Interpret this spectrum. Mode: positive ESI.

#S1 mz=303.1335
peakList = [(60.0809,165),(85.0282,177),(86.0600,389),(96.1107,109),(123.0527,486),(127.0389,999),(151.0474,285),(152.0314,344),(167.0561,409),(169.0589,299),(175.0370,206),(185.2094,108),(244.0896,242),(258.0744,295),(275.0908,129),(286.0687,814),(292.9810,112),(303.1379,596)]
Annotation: Best ion formula, uncertain: C16H19N2O4+. Eluted at 491 s.

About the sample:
Source: Homo sapiens
Sample: material: urine; treatment: nonsmokers; method: LC-MS/MS positive, data-dependent MS2 setting IE1
Title: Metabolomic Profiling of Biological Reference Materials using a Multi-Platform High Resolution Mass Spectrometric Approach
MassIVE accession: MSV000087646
